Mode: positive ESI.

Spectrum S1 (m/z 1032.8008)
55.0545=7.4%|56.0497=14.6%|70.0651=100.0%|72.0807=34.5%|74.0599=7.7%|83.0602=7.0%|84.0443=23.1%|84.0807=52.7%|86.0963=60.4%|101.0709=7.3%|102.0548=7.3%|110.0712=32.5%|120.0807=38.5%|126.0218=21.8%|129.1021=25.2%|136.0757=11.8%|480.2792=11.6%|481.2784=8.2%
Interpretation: Small ions: 110.0712 C5H8N3+, 102.0548 C4H8NO2+, 101.0709 C4H9N2O+, 86.0963 C5H12N+, 84.0807 C5H10N+, 84.0443 C4H6NO+, 83.0602 C4H7N2+, 74.0599 C3H8NO+, 72.0807 C4H10N+, 70.0651 C4H8N+, 56.0497 C3H6N+, 55.0545 C4H7+. Often a marker: 110.0712 (histidine immonium), 86.0963 (leucine or isoleucine immonium), 84.0807 (lysine or pipecolate immonium); isomers are possible. No confident formula. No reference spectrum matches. Retention time: 5.3 min.

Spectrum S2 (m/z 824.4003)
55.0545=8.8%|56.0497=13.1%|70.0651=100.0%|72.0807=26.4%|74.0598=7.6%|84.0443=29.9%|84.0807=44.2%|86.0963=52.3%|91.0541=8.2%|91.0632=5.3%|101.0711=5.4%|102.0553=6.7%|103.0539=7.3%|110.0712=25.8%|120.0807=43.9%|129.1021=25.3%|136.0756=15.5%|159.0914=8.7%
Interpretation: Small ions: 159.0914 C10H11N2+, 110.0712 C5H8N3+, 103.0539 C8H7+, 102.0553 C4H8NO2+, 101.0711 C4H9N2O+, 91.0541 C7H7+, 86.0963 C5H12N+, 84.0807 C5H10N+, 84.0443 C4H6NO+, 74.0598 C3H8NO+, 72.0807 C4H10N+, 70.0651 C4H8N+, 56.0497 C3H6N+, 55.0545 C4H7+. Often a marker: 110.0712 (histidine immonium), 86.0963 (leucine or isoleucine immonium), 84.0807 (lysine or pipecolate immonium); isomers are possible. No confident formula. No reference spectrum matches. Retention time: 5.3 min.

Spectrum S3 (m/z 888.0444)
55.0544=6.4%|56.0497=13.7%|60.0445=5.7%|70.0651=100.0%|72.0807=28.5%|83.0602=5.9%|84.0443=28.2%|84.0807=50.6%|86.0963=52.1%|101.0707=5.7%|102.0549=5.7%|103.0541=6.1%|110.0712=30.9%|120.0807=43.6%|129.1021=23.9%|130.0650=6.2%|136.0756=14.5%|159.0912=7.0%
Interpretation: Small ions: 159.0912 C10H11N2+, 130.0650 C9H8N+, 110.0712 C5H8N3+, 103.0541 C8H7+, 102.0549 C4H8NO2+, 101.0707 C4H9N2O+, 86.0963 C5H12N+, 84.0807 C5H10N+, 84.0443 C4H6NO+, 83.0602 C4H7N2+, 72.0807 C4H10N+, 70.0651 C4H8N+, 60.0445 C2H6NO+, 56.0497 C3H6N+, 55.0544 C4H7+. Often a marker: 110.0712 (histidine immonium), 86.0963 (leucine or isoleucine immonium), 84.0807 (lysine or pipecolate immonium); isomers are possible. No confident formula. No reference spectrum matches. Retention time: 5.3 min.

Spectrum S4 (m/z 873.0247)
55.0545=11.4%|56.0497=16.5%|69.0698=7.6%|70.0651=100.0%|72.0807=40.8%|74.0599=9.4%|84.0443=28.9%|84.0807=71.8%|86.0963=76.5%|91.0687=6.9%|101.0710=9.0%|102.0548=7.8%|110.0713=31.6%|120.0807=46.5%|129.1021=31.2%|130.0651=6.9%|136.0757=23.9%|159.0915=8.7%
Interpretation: Small ions: 159.0915 C10H11N2+, 130.0651 C9H8N+, 110.0713 C5H8N3+, 102.0548 C4H8NO2+, 101.0710 C4H9N2O+, 86.0963 C5H12N+, 84.0807 C5H10N+, 84.0443 C4H6NO+, 74.0599 C3H8NO+, 72.0807 C4H10N+, 70.0651 C4H8N+, 69.0698 C5H9+, 56.0497 C3H6N+, 55.0545 C4H7+. Often a marker: 110.0713 (histidine immonium), 86.0963 (leucine or isoleucine immonium), 84.0807 (lysine or pipecolate immonium); isomers are possible. No confident formula. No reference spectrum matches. Retention time: 5.3 min.

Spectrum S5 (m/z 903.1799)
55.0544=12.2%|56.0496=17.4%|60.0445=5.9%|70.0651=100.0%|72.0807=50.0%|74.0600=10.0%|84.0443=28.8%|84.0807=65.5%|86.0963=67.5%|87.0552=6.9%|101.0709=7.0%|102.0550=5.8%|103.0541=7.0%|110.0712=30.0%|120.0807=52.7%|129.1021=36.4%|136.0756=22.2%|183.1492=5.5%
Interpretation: Small ions: 110.0712 C5H8N3+, 103.0541 C8H7+, 102.0550 C4H8NO2+, 101.0709 C4H9N2O+, 87.0552 C3H7N2O+, 86.0963 C5H12N+, 84.0807 C5H10N+, 84.0443 C4H6NO+, 74.0600 C3H8NO+, 72.0807 C4H10N+, 70.0651 C4H8N+, 60.0445 C2H6NO+, 56.0496 C3H6N+, 55.0544 C4H7+. Often a marker: 110.0712 (histidine immonium), 86.0963 (leucine or isoleucine immonium), 84.0807 (lysine or pipecolate immonium); isomers are possible. No confident formula. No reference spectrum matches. Retention time: 5.3 min.

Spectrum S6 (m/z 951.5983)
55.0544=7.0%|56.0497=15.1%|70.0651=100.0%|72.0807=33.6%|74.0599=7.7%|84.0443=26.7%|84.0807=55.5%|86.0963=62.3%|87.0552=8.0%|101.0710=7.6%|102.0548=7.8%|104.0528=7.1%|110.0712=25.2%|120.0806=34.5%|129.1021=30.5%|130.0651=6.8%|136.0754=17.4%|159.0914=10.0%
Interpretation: Small ions: 159.0914 C10H11N2+, 130.0651 C9H8N+, 110.0712 C5H8N3+, 102.0548 C4H8NO2+, 101.0710 C4H9N2O+, 87.0552 C3H7N2O+, 86.0963 C5H12N+, 84.0807 C5H10N+, 84.0443 C4H6NO+, 74.0599 C3H8NO+, 72.0807 C4H10N+, 70.0651 C4H8N+, 56.0497 C3H6N+, 55.0544 C4H7+. Often a marker: 110.0712 (histidine immonium), 86.0963 (leucine or isoleucine immonium), 84.0807 (lysine or pipecolate immonium); isomers are possible. No confident formula. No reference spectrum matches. Retention time: 5.3 min.

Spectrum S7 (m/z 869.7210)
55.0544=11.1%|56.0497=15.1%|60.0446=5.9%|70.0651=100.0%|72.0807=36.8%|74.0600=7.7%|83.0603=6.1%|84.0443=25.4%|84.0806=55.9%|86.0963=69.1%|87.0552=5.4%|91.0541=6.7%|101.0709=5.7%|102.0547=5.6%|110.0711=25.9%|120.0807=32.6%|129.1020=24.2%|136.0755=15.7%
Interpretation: Small ions: 110.0711 C5H8N3+, 102.0547 C4H8NO2+, 101.0709 C4H9N2O+, 91.0541 C7H7+, 87.0552 C3H7N2O+, 86.0963 C5H12N+, 84.0806 C5H10N+, 84.0443 C4H6NO+, 83.0603 C4H7N2+, 74.0600 C3H8NO+, 72.0807 C4H10N+, 70.0651 C4H8N+, 60.0446 C2H6NO+, 56.0497 C3H6N+, 55.0544 C4H7+. Often a marker: 110.0711 (histidine immonium), 86.0963 (leucine or isoleucine immonium), 84.0806 (lysine or pipecolate immonium); isomers are possible. No confident formula. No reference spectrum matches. Retention time: 5.3 min.

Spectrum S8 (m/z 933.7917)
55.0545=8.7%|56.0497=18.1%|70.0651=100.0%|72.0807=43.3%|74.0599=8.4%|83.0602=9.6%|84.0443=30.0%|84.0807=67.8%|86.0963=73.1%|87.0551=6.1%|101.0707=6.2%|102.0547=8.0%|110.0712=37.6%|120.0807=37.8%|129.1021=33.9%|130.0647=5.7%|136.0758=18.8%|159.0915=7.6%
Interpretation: Small ions: 159.0915 C10H11N2+, 130.0647 C9H8N+, 110.0712 C5H8N3+, 102.0547 C4H8NO2+, 101.0707 C4H9N2O+, 87.0551 C3H7N2O+, 86.0963 C5H12N+, 84.0807 C5H10N+, 84.0443 C4H6NO+, 83.0602 C4H7N2+, 74.0599 C3H8NO+, 72.0807 C4H10N+, 70.0651 C4H8N+, 56.0497 C3H6N+, 55.0545 C4H7+. Often a marker: 110.0712 (histidine immonium), 86.0963 (leucine or isoleucine immonium), 84.0807 (lysine or pipecolate immonium); isomers are possible. No confident formula. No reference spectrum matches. Retention time: 5.3 min.

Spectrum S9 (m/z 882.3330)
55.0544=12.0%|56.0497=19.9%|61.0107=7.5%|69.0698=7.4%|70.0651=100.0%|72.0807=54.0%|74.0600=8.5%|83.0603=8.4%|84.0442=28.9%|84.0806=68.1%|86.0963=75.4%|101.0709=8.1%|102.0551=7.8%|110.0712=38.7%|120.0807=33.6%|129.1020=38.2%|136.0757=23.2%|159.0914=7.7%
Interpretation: Small ions: 159.0914 C10H11N2+, 110.0712 C5H8N3+, 102.0551 C4H8NO2+, 101.0709 C4H9N2O+, 86.0963 C5H12N+, 84.0806 C5H10N+, 84.0442 C4H6NO+, 83.0603 C4H7N2+, 74.0600 C3H8NO+, 72.0807 C4H10N+, 70.0651 C4H8N+, 69.0698 C5H9+, 56.0497 C3H6N+, 55.0544 C4H7+. Often a marker: 110.0712 (histidine immonium), 86.0963 (leucine or isoleucine immonium), 84.0806 (lysine or pipecolate immonium); isomers are possible. No confident formula. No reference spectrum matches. Retention time: 5.3 min.

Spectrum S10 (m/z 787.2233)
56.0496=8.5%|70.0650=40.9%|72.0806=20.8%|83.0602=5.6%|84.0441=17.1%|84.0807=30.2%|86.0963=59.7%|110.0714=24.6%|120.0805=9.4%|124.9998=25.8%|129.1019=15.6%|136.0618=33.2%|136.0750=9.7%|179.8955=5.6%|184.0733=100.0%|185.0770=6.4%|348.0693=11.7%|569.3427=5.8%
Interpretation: Small ions: 136.0618 C5H6N5+, 110.0714 C5H8N3+, 86.0963 C5H12N+, 84.0807 C5H10N+, 84.0441 C4H6NO+, 83.0602 C4H7N2+, 72.0806 C4H10N+, 70.0650 C4H8N+, 56.0496 C3H6N+. Often a marker: 136.0618 (protonated adenine), 110.0714 (histidine immonium), 84.0807 (lysine or pipecolate immonium); isomers are possible. No confident formula. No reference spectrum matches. Retention time: 5.3 min.

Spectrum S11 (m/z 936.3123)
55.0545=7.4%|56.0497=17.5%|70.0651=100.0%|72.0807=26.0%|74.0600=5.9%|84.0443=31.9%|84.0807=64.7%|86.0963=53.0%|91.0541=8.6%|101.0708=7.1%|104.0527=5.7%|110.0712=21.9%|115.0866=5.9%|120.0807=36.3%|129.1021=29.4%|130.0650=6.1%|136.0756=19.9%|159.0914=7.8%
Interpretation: Small ions: 159.0914 C10H11N2+, 130.0650 C9H8N+, 115.0866 C5H11N2O+, 110.0712 C5H8N3+, 101.0708 C4H9N2O+, 91.0541 C7H7+, 86.0963 C5H12N+, 84.0807 C5H10N+, 84.0443 C4H6NO+, 74.0600 C3H8NO+, 72.0807 C4H10N+, 70.0651 C4H8N+, 56.0497 C3H6N+, 55.0545 C4H7+. Often a marker: 110.0712 (histidine immonium), 86.0963 (leucine or isoleucine immonium), 84.0807 (lysine or pipecolate immonium); isomers are possible. No confident formula. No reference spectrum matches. Retention time: 5.3 min.

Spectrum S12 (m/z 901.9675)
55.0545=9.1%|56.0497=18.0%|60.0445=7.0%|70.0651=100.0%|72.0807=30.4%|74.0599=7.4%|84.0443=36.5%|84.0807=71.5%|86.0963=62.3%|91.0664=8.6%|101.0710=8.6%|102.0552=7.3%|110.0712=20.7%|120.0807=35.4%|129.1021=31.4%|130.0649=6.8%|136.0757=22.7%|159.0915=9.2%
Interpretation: Small ions: 159.0915 C10H11N2+, 130.0649 C9H8N+, 110.0712 C5H8N3+, 102.0552 C4H8NO2+, 101.0710 C4H9N2O+, 86.0963 C5H12N+, 84.0807 C5H10N+, 84.0443 C4H6NO+, 74.0599 C3H8NO+, 72.0807 C4H10N+, 70.0651 C4H8N+, 60.0445 C2H6NO+, 56.0497 C3H6N+, 55.0545 C4H7+. Often a marker: 110.0712 (histidine immonium), 86.0963 (leucine or isoleucine immonium), 84.0807 (lysine or pipecolate immonium); isomers are possible. No confident formula. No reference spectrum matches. Retention time: 5.3 min.

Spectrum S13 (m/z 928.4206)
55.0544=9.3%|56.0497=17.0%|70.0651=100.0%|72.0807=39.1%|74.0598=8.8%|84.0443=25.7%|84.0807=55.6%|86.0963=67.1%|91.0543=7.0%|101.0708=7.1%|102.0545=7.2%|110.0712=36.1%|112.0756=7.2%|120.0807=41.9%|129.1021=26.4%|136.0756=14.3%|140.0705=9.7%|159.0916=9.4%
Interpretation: Small ions: 159.0916 C10H11N2+, 140.0705 C7H10NO2+, 112.0756 C6H10NO+, 110.0712 C5H8N3+, 102.0545 C4H8NO2+, 101.0708 C4H9N2O+, 91.0543 C7H7+, 86.0963 C5H12N+, 84.0807 C5H10N+, 84.0443 C4H6NO+, 74.0598 C3H8NO+, 72.0807 C4H10N+, 70.0651 C4H8N+, 56.0497 C3H6N+, 55.0544 C4H7+. Often a marker: 110.0712 (histidine immonium), 86.0963 (leucine or isoleucine immonium), 84.0807 (lysine or pipecolate immonium); isomers are possible. No confident formula. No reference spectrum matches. Retention time: 5.3 min.

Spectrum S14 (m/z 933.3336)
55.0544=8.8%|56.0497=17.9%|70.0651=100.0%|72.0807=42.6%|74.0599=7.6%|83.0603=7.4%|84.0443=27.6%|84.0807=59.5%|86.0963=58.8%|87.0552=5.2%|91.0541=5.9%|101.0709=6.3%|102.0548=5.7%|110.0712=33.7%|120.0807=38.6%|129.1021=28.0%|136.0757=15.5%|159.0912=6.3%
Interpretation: Small ions: 159.0912 C10H11N2+, 110.0712 C5H8N3+, 102.0548 C4H8NO2+, 101.0709 C4H9N2O+, 91.0541 C7H7+, 87.0552 C3H7N2O+, 86.0963 C5H12N+, 84.0807 C5H10N+, 84.0443 C4H6NO+, 83.0603 C4H7N2+, 74.0599 C3H8NO+, 72.0807 C4H10N+, 70.0651 C4H8N+, 56.0497 C3H6N+, 55.0544 C4H7+. Often a marker: 110.0712 (histidine immonium), 86.0963 (leucine or isoleucine immonium), 84.0807 (lysine or pipecolate immonium); isomers are possible. No confident formula. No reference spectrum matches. Retention time: 5.3 min.

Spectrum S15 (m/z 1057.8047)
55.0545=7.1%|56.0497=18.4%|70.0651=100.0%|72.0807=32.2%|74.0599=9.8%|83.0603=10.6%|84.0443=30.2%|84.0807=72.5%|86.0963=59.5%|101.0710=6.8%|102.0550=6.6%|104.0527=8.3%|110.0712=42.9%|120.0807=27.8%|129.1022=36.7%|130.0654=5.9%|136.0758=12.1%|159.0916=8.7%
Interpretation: Small ions: 159.0916 C10H11N2+, 130.0654 C9H8N+, 110.0712 C5H8N3+, 102.0550 C4H8NO2+, 101.0710 C4H9N2O+, 86.0963 C5H12N+, 84.0807 C5H10N+, 84.0443 C4H6NO+, 83.0603 C4H7N2+, 74.0599 C3H8NO+, 72.0807 C4H10N+, 70.0651 C4H8N+, 56.0497 C3H6N+, 55.0545 C4H7+. Often a marker: 110.0712 (histidine immonium), 86.0963 (leucine or isoleucine immonium), 84.0807 (lysine or pipecolate immonium); isomers are possible. No confident formula. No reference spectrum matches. Retention time: 5.3 min.

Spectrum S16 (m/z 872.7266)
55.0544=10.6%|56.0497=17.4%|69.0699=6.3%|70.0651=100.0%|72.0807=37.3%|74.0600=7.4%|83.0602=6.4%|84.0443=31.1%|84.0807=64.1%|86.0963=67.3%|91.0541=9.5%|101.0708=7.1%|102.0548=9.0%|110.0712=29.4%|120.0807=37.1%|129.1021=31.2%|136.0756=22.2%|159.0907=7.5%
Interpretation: Small ions: 110.0712 C5H8N3+, 102.0548 C4H8NO2+, 101.0708 C4H9N2O+, 91.0541 C7H7+, 86.0963 C5H12N+, 84.0807 C5H10N+, 84.0443 C4H6NO+, 83.0602 C4H7N2+, 74.0600 C3H8NO+, 72.0807 C4H10N+, 70.0651 C4H8N+, 69.0699 C5H9+, 56.0497 C3H6N+, 55.0544 C4H7+. Often a marker: 110.0712 (histidine immonium), 86.0963 (leucine or isoleucine immonium), 84.0807 (lysine or pipecolate immonium); isomers are possible. No confident formula. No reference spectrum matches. Retention time: 5.3 min.

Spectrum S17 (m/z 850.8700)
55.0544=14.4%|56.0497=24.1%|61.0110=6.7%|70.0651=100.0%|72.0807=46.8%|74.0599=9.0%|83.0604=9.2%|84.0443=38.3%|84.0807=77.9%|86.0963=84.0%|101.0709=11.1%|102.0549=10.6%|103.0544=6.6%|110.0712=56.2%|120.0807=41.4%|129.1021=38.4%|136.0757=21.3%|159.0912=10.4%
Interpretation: Small ions: 159.0912 C10H11N2+, 110.0712 C5H8N3+, 103.0544 C8H7+, 102.0549 C4H8NO2+, 101.0709 C4H9N2O+, 86.0963 C5H12N+, 84.0807 C5H10N+, 84.0443 C4H6NO+, 83.0604 C4H7N2+, 74.0599 C3H8NO+, 72.0807 C4H10N+, 70.0651 C4H8N+, 56.0497 C3H6N+, 55.0544 C4H7+. Often a marker: 110.0712 (histidine immonium), 86.0963 (leucine or isoleucine immonium), 84.0807 (lysine or pipecolate immonium); isomers are possible. No confident formula. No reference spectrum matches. Retention time: 5.3 min.

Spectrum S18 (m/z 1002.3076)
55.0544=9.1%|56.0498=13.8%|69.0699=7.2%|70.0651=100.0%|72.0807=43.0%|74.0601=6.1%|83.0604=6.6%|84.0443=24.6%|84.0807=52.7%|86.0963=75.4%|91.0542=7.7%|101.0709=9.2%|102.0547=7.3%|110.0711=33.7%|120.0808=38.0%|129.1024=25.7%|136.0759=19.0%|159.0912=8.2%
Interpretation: Small ions: 159.0912 C10H11N2+, 110.0711 C5H8N3+, 102.0547 C4H8NO2+, 101.0709 C4H9N2O+, 91.0542 C7H7+, 86.0963 C5H12N+, 84.0807 C5H10N+, 84.0443 C4H6NO+, 83.0604 C4H7N2+, 74.0601 C3H8NO+, 72.0807 C4H10N+, 70.0651 C4H8N+, 69.0699 C5H9+, 56.0498 C3H6N+, 55.0544 C4H7+. Often a marker: 110.0711 (histidine immonium), 86.0963 (leucine or isoleucine immonium), 84.0807 (lysine or pipecolate immonium); isomers are possible. No confident formula. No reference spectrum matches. Retention time: 5.4 min.

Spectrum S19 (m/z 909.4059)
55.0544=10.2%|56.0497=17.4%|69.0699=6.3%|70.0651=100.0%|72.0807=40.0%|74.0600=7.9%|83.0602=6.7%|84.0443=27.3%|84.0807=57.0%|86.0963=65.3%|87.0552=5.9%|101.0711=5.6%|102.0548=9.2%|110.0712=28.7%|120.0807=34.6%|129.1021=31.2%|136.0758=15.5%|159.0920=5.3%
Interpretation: Small ions: 159.0920 C10H11N2+, 110.0712 C5H8N3+, 102.0548 C4H8NO2+, 101.0711 C4H9N2O+, 87.0552 C3H7N2O+, 86.0963 C5H12N+, 84.0807 C5H10N+, 84.0443 C4H6NO+, 83.0602 C4H7N2+, 74.0600 C3H8NO+, 72.0807 C4H10N+, 70.0651 C4H8N+, 69.0699 C5H9+, 56.0497 C3H6N+, 55.0544 C4H7+. Often a marker: 110.0712 (histidine immonium), 86.0963 (leucine or isoleucine immonium), 84.0807 (lysine or pipecolate immonium); isomers are possible. No confident formula. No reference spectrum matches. Retention time: 5.4 min.

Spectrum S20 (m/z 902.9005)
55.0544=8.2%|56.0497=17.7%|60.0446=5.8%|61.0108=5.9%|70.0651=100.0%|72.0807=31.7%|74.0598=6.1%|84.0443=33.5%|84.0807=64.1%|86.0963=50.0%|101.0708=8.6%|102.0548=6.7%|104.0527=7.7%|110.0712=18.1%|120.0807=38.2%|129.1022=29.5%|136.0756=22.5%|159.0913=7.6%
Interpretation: Small ions: 159.0913 C10H11N2+, 110.0712 C5H8N3+, 102.0548 C4H8NO2+, 101.0708 C4H9N2O+, 86.0963 C5H12N+, 84.0807 C5H10N+, 84.0443 C4H6NO+, 74.0598 C3H8NO+, 72.0807 C4H10N+, 70.0651 C4H8N+, 60.0446 C2H6NO+, 56.0497 C3H6N+, 55.0544 C4H7+. Often a marker: 110.0712 (histidine immonium), 86.0963 (leucine or isoleucine immonium), 84.0807 (lysine or pipecolate immonium); isomers are possible. No confident formula. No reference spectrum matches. Retention time: 5.4 min.

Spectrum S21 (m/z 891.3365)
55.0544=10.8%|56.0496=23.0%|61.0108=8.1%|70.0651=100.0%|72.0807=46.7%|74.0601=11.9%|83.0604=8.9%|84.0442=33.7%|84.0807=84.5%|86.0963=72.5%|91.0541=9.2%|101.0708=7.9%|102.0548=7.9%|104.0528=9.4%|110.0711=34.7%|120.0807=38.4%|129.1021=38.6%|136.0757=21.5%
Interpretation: Small ions: 110.0711 C5H8N3+, 102.0548 C4H8NO2+, 101.0708 C4H9N2O+, 91.0541 C7H7+, 86.0963 C5H12N+, 84.0807 C5H10N+, 84.0442 C4H6NO+, 83.0604 C4H7N2+, 74.0601 C3H8NO+, 72.0807 C4H10N+, 70.0651 C4H8N+, 56.0496 C3H6N+, 55.0544 C4H7+. Often a marker: 110.0711 (histidine immonium), 86.0963 (leucine or isoleucine immonium), 84.0807 (lysine or pipecolate immonium); isomers are possible. No confident formula. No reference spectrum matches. Retention time: 5.4 min.

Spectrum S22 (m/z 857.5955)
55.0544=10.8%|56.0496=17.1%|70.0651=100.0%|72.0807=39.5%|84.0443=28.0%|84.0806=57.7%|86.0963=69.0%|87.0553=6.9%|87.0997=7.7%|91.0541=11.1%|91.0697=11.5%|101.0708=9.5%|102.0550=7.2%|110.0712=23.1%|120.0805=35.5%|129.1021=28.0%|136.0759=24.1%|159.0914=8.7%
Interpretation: Small ions: 159.0914 C10H11N2+, 110.0712 C5H8N3+, 102.0550 C4H8NO2+, 101.0708 C4H9N2O+, 91.0541 C7H7+, 87.0553 C3H7N2O+, 86.0963 C5H12N+, 84.0806 C5H10N+, 84.0443 C4H6NO+, 72.0807 C4H10N+, 70.0651 C4H8N+, 56.0496 C3H6N+, 55.0544 C4H7+. Often a marker: 110.0712 (histidine immonium), 86.0963 (leucine or isoleucine immonium), 84.0806 (lysine or pipecolate immonium); isomers are possible. No confident formula. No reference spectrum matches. Retention time: 5.4 min.

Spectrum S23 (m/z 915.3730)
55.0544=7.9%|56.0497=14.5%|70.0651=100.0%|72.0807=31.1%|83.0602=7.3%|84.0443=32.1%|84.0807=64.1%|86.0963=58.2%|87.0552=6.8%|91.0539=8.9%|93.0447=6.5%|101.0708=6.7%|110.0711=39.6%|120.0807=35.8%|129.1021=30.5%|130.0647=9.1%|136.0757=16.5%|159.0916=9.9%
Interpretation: Small ions: 159.0916 C10H11N2+, 130.0647 C9H8N+, 110.0711 C5H8N3+, 101.0708 C4H9N2O+, 93.0447 C5H5N2+, 91.0539 C7H7+, 87.0552 C3H7N2O+, 86.0963 C5H12N+, 84.0807 C5H10N+, 84.0443 C4H6NO+, 83.0602 C4H7N2+, 72.0807 C4H10N+, 70.0651 C4H8N+, 56.0497 C3H6N+, 55.0544 C4H7+. Often a marker: 110.0711 (histidine immonium), 86.0963 (leucine or isoleucine immonium), 84.0807 (lysine or pipecolate immonium); isomers are possible. No confident formula. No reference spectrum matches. Retention time: 5.4 min.

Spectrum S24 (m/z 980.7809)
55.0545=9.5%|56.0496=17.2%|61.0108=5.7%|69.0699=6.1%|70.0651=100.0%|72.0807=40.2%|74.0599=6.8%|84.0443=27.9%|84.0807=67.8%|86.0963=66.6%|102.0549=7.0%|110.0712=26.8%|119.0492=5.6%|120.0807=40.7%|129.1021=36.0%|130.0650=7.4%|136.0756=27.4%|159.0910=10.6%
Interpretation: Small ions: 159.0910 C10H11N2+, 130.0650 C9H8N+, 110.0712 C5H8N3+, 102.0549 C4H8NO2+, 86.0963 C5H12N+, 84.0807 C5H10N+, 84.0443 C4H6NO+, 74.0599 C3H8NO+, 72.0807 C4H10N+, 70.0651 C4H8N+, 69.0699 C5H9+, 56.0496 C3H6N+, 55.0545 C4H7+. Often a marker: 110.0712 (histidine immonium), 86.0963 (leucine or isoleucine immonium), 84.0807 (lysine or pipecolate immonium); isomers are possible. No confident formula. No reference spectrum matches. Retention time: 5.4 min.

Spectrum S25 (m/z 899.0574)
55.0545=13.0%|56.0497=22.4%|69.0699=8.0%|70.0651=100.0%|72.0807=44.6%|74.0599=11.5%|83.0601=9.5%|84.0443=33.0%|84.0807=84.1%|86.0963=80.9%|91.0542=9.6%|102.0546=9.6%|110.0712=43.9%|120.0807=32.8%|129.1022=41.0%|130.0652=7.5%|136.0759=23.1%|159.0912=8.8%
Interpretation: Small ions: 159.0912 C10H11N2+, 130.0652 C9H8N+, 110.0712 C5H8N3+, 102.0546 C4H8NO2+, 91.0542 C7H7+, 86.0963 C5H12N+, 84.0807 C5H10N+, 84.0443 C4H6NO+, 83.0601 C4H7N2+, 74.0599 C3H8NO+, 72.0807 C4H10N+, 70.0651 C4H8N+, 69.0699 C5H9+, 56.0497 C3H6N+, 55.0545 C4H7+. Often a marker: 110.0712 (histidine immonium), 86.0963 (leucine or isoleucine immonium), 84.0807 (lysine or pipecolate immonium); isomers are possible. No confident formula. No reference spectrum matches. Retention time: 5.4 min.

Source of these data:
Sample origin: Mus musculus
MS platform: Q Exactive
Sample metadata: material: liver; extract: 70% methanol
Title: BAAT knockout mouse metabolome
